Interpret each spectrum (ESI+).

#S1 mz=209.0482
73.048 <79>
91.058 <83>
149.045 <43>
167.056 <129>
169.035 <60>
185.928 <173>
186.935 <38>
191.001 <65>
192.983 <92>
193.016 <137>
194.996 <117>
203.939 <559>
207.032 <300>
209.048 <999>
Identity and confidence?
Reads as inorganic or metal-containing ion. A better scan would help confirm this. Confidence 0.78. Observed at 0.7 min.

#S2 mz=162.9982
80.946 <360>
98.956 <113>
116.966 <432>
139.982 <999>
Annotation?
Reads as inorganic or metal-containing ion. Confidence 0.80. Observed at 0.7 min.

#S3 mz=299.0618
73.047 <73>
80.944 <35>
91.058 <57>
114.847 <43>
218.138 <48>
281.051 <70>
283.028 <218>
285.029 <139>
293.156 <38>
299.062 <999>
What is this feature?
Reads as metal adduct ion. Confidence 0.52. Observed at 0.7 min.

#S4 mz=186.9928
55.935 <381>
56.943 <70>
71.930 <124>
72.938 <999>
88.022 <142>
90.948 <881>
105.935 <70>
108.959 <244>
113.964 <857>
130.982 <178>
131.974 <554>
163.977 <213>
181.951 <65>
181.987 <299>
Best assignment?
Reads as inorganic or metal-containing ion. Confidence 0.80. Observed at 0.7 min.

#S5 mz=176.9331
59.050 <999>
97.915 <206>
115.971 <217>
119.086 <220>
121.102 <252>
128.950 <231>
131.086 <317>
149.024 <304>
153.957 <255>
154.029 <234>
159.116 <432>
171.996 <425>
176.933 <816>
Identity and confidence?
No annotation. Observed at 0.7 min.

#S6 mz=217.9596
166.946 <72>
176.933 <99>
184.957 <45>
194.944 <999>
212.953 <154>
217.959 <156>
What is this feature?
Reads as inorganic or metal-containing ion. Confidence 0.80. Observed at 0.7 min.

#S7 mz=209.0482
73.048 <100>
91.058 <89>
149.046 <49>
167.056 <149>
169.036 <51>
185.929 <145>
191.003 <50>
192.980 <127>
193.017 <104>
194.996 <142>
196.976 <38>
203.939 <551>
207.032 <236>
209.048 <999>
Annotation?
Reads as siloxane background ion. A better scan would help confirm this. Confidence 0.93. Observed at 0.8 min.

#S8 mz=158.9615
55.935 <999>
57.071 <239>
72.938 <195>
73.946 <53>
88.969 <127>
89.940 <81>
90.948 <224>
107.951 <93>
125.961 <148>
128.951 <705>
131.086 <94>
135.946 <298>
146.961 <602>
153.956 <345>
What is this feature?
Reads as inorganic or metal-containing ion. Confidence 0.80. Observed at 0.8 min.

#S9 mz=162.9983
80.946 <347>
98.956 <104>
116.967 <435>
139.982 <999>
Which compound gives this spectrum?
Reads as inorganic or metal-containing ion. Confidence 0.80. Observed at 0.8 min.

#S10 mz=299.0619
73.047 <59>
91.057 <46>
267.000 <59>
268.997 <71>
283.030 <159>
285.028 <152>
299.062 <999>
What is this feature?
Reads as metal adduct ion. Confidence 0.52. Observed at 0.8 min.

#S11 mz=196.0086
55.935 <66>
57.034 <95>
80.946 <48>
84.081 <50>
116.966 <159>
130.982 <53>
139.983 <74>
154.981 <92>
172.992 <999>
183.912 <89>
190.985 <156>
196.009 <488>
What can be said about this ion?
Reads as inorganic or metal-containing ion. Confidence 0.80. Observed at 0.8 min.

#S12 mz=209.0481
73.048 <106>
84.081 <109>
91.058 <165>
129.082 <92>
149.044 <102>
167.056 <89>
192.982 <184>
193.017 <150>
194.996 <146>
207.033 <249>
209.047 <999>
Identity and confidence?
Reads as siloxane background ion. Confidence 0.95. Observed at 0.8 min.

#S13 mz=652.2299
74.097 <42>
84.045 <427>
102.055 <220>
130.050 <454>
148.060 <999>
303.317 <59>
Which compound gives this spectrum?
By mass alone: 130.050 C5H8NO3+, 102.055 C4H8NO2+, 84.045 C4H6NO+. Observed at 1.0 min.

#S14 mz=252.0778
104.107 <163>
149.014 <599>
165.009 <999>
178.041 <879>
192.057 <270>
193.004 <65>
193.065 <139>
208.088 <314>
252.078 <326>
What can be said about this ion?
Tentatively Ergothioneine, C[N+](C)(C)C(Cc1cnc([S-])[nH]1)C(=O)O (C9H15N3O2S, [M+Na]+). Confidence 0.51. Observed at 1.0 min.
Structure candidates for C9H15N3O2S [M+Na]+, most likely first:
  Ergothioneine, C[N+](C)(C)C(Cc1cnc([S-])[nH]1)C(=O)O (51%)
  other (49%)
Annotated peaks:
  m/z 252.078 C9H15N3NaO2S+ (precursor)
  m/z 208.088 C8H15N3NaS+ loss of CO2
  m/z 192.057 C7H11N3NaS+ loss of C2H4O2
  m/z 178.041 C6H9N3NaS+ loss of C3H6O2
  m/z 165.009 C5H6N2NaOS+ loss of C4H9NO
  m/z 149.014 C5H6N2NaS+
  m/z 104.107 C5H14NO+

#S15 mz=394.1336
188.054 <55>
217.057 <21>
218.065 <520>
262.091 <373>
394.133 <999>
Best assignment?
Tentative composition C14H21N5NaO7+. Another ion of the same compound would help confirm this. Confidence 0.56. Observed at 1.0 min.
Annotated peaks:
  m/z 394.133 C14H21N5NaO7+ (precursor)
  m/z 262.091 C9H13N5NaO3+
  m/z 217.057 C6H9N4O5+

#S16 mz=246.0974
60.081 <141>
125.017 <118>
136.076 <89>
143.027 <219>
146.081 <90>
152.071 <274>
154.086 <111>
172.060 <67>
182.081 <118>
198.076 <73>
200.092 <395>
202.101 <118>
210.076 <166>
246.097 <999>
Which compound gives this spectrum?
Tentatively Mycosporine glycine, COC1=C(NCC(=O)O)CC(O)(CO)CC1=O (C10H15NO6, [M+H]+). Confidence 0.51. Observed at 1.1 min.
Structure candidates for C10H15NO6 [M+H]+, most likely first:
  Mycosporine glycine, COC1=C(NCC(=O)O)CC(O)(CO)CC1=O (51%)
  other (49%)
Annotated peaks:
  m/z 246.097 C10H16NO6+ (precursor)
  m/z 210.076 C10H12NO4+ loss of 2 H2O
  m/z 200.092 C9H14NO4+ loss of CH2O2
  m/z 198.076 C9H12NO4+ loss of CH4O2
  m/z 182.081 C9H12NO3+ loss of CH2O2 + H2O
  m/z 172.060 C7H10NO4+ loss of C3H6O2
  m/z 154.086 C8H12NO2+ loss of C2H4O4
  m/z 152.071 C8H10NO2+ loss of C2H6O4
  m/z 146.081 C6H12NO3+
  m/z 136.076 C8H10NO+
  m/z 60.081 C3H10N+

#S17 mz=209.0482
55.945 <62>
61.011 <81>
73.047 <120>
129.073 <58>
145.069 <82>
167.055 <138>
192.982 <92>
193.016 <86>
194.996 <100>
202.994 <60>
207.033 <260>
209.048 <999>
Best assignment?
Reads as siloxane background ion. Confidence 0.95. Observed at 1.1 min.

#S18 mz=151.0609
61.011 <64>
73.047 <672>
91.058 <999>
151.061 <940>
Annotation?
Tentative composition C6H15S2+. Confidence 0.65. Observed at 1.1 min.
Structure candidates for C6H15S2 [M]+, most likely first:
  CC[S+](CC)CCS (in silico) (20%)
  other (80%)
Annotated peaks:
  m/z 151.061 C6H15S2+ (precursor)
  m/z 91.058 C4H11S+ loss of C2H4S
  m/z 61.011 C2H5S+ loss of C4H10S

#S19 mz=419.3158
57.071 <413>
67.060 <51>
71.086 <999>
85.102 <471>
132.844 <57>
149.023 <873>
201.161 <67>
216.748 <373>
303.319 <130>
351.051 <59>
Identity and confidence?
Ranked ion formulas (unconfirmed): C26H43O4+ (score 0.83, explains 50%). If right, neutral C26H42O4, [M+H]+. Under C26H43O4+: fragments: 149.023 C8H5O3+, 85.102 C6H13+, 71.086 C5H11+, 57.071 C4H9+. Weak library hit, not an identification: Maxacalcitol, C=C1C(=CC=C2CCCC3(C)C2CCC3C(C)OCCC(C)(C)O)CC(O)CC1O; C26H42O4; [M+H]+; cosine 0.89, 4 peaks. Observed at 1.1 min.

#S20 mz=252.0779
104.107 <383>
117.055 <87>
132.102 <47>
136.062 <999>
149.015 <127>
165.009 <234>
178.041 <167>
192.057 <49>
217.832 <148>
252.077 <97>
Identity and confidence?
C9H15N3NaO2S+; most likely C9H15N3O2S as [M+Na]+. No structure assigned. Likely class: Carboxylic acids and derivatives. A better scan would help confirm this. Confidence 0.90. Observed at 1.1 min.
Structure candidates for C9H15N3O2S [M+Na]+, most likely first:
  Ergothioneine, C[N+](C)(C)C(Cc1cnc([S-])[nH]1)C(=O)O (30%)
  other (70%)
Annotated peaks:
  m/z 252.077 C9H15N3NaO2S+ (precursor)
  m/z 192.057 C7H11N3NaS+ loss of C2H4O2
  m/z 178.041 C6H9N3NaS+ loss of C3H6O2
  m/z 165.009 C5H6N2NaOS+ loss of C4H9NO
  m/z 149.015 C5H6N2NaS+
  m/z 132.102 C6H14NO2+
  m/z 104.107 C5H14NO+

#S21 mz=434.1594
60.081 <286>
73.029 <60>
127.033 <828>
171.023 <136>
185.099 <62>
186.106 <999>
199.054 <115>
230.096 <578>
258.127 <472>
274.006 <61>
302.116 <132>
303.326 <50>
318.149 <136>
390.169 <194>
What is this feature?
Precursor loses C6H8O6 to 258.127. By mass alone: 60.081 C3H10N+. Observed at 1.1 min.

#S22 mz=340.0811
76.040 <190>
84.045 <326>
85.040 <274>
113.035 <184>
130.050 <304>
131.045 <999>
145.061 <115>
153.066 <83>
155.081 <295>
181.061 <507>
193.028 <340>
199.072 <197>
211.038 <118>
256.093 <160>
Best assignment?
[M+H]+ of C10H17N3O8S; probably NC(CCC(=O)NC(CS(=O)O)C(=O)NCC(=O)O)C(=O)O or a near isomer. Confidence 0.74. Observed at 1.1 min.
Structure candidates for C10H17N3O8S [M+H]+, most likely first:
  NC(CCC(=O)NC(CS(=O)O)C(=O)NCC(=O)O)C(=O)O (74%)
  other (26%)
Annotated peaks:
  m/z 256.093 C10H14N3O5+ loss of H4O3S
  m/z 211.038 C5H11N2O5S+
  m/z 199.072 C8H11N2O4+
  m/z 193.028 C5H9N2O4S+
  m/z 181.061 C8H9N2O3+
  m/z 155.081 C7H11N2O2+
  m/z 153.066 C7H9N2O2+
  m/z 145.061 C5H9N2O3+
  m/z 131.045 C4H7N2O3+
  m/z 130.050 C5H8NO3+
  m/z 113.035 C4H5N2O2+
  m/z 85.040 C3H5N2O+
  m/z 84.045 C4H6NO+
  m/z 76.040 C2H6NO2+

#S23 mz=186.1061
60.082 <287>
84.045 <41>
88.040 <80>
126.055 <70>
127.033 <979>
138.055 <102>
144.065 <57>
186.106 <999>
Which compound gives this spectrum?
The ion is C8H16N3S+. A better scan would help confirm this. Confidence 0.92. Observed at 1.1 min.
Structure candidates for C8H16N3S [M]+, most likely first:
  C[N+](C)(C)CCc1csc(N)n1 (in silico) (9%)
  C[N+](C)(C)CCc1c[nH]c(=S)[nH]1 (3%)
  other (88%)
Annotated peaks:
  m/z 186.106 C8H16N3S+ (precursor)
  m/z 127.033 C5H7N2S+ loss of C3H9N
  m/z 60.082 C3H10N+

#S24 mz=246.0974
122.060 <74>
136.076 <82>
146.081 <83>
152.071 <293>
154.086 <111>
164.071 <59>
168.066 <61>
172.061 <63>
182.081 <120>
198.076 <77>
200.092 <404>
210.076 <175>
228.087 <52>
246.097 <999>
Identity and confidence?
Tentatively Mycosporine glycine, COC1=C(NCC(=O)O)CC(O)(CO)CC1=O (C10H15NO6, [M+H]+). Likely class: Carboxylic acids and derivatives. Confidence 0.53. Observed at 1.2 min.
Structure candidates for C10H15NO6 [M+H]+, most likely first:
  Mycosporine glycine, COC1=C(NCC(=O)O)CC(O)(CO)CC1=O (53%)
  other (47%)
Annotated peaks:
  m/z 246.097 C10H16NO6+ (precursor)
  m/z 228.087 C10H14NO5+ loss of H2O
  m/z 210.076 C10H12NO4+ loss of 2 H2O
  m/z 200.092 C9H14NO4+ loss of CH2O2
  m/z 198.076 C9H12NO4+ loss of CH4O2
  m/z 182.081 C9H12NO3+ loss of CH2O2 + H2O
  m/z 172.061 C7H10NO4+ loss of C3H6O2
  m/z 168.066 C8H10NO3+ loss of C2H6O3
  m/z 164.071 C9H10NO2+ loss of CH6O4
  m/z 154.086 C8H12NO2+ loss of C2H4O4
  m/z 152.071 C8H10NO2+ loss of C2H6O4
  m/z 146.081 C6H12NO3+
  m/z 136.076 C8H10NO+
  m/z 122.060 C7H8NO+

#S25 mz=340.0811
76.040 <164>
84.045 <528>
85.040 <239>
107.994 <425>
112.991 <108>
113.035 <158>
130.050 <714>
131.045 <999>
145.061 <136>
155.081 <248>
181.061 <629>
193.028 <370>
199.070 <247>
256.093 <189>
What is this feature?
[M+H]+ of C10H17N3O8S; probably NC(CCC(=O)NC(CS(=O)O)C(=O)NCC(=O)O)C(=O)O or a near isomer. Confidence 0.71. Observed at 1.2 min.
Structure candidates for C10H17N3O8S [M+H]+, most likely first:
  NC(CCC(=O)NC(CS(=O)O)C(=O)NCC(=O)O)C(=O)O (71%)
  other (29%)
Annotated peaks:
  m/z 256.093 C10H14N3O5+ loss of H4O3S
  m/z 193.028 C5H9N2O4S+
  m/z 181.061 C8H9N2O3+
  m/z 145.061 C5H9N2O3+
  m/z 131.045 C4H7N2O3+
  m/z 130.050 C5H8NO3+
  m/z 113.035 C4H5N2O2+
  m/z 112.991 CH5O4S+
  m/z 85.040 C3H5N2O+
  m/z 84.045 C4H6NO+
  m/z 76.040 C2H6NO2+

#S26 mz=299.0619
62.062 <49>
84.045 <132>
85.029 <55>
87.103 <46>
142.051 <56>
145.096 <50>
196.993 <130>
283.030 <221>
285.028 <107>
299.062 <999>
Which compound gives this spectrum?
By mass alone: 84.045 C4H6NO+. Ranked ion formulas (unconfirmed): C12H16N2O3PS+ (score 0.09, explains 54%). Observed at 1.2 min.

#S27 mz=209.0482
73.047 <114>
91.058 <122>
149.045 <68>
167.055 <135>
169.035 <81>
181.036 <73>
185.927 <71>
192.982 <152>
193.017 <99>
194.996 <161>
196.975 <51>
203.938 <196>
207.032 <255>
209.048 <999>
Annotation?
Reads as siloxane background ion. A better scan would help confirm this. Confidence 0.93. Observed at 1.3 min.

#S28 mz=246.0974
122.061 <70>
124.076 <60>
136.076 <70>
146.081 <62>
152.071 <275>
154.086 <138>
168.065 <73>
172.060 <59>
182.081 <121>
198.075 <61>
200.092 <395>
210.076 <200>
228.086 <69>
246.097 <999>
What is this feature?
Tentatively Mycosporine glycine, COC1=C(NCC(=O)O)CC(O)(CO)CC1=O (C10H15NO6, [M+H]+). Confidence 0.52. Observed at 1.3 min.
Structure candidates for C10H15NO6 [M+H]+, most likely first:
  Mycosporine glycine, COC1=C(NCC(=O)O)CC(O)(CO)CC1=O (52%)
  other (48%)
Annotated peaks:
  m/z 246.097 C10H16NO6+ (precursor)
  m/z 210.076 C10H12NO4+ loss of 2 H2O
  m/z 200.092 C9H14NO4+ loss of CH2O2
  m/z 182.081 C9H12NO3+ loss of CH2O2 + H2O
  m/z 172.060 C7H10NO4+ loss of C3H6O2
  m/z 168.065 C8H10NO3+ loss of C2H6O3
  m/z 154.086 C8H12NO2+ loss of C2H4O4
  m/z 152.071 C8H10NO2+ loss of C2H6O4
  m/z 146.081 C6H12NO3+
  m/z 136.076 C8H10NO+
  m/z 124.076 C7H10NO+
  m/z 122.061 C7H8NO+

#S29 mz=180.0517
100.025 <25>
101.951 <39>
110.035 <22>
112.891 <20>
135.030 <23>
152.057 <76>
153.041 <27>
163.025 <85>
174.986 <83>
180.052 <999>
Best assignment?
Tentatively Xanthopterin, Nc1nc(O)c2[nH]c(=O)cnc2n1 or a related isomer (C6H5N5O2, [M+H]+). Confidence 0.63. Observed at 1.3 min.
Structure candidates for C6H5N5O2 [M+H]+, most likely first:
  Xanthopterin, Nc1nc(O)c2[nH]c(=O)cnc2n1 (45%)
  Isoxanthopterin, N=c1nc(O)c2ncc(O)nc2[nH]1 (28%)
  4-amino-3,8-dihydropteridine-2,7-dione, Nc1[nH]c(=O)nc2[nH]c(=O)cnc12 (4%)
  other (23%)
Annotated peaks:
  m/z 180.052 C6H6N5O2+ (precursor)
  m/z 153.041 C5H5N4O2+ loss of HCN
  m/z 152.057 C5H6N5O+ loss of CO
  m/z 135.030 C5H3N4O+ loss of CH3NO
  m/z 110.035 C4H4N3O+ loss of C2H2N2O

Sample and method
Sample origin: Chlorogloeopsis fritschii PCC 6912
Instrument: Q Exactive HF
Study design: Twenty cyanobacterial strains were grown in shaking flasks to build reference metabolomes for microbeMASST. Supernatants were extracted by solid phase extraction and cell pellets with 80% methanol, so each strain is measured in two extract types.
Material: cell pellet
Extract: 80% methanol
Setting: shaking flask culture
Data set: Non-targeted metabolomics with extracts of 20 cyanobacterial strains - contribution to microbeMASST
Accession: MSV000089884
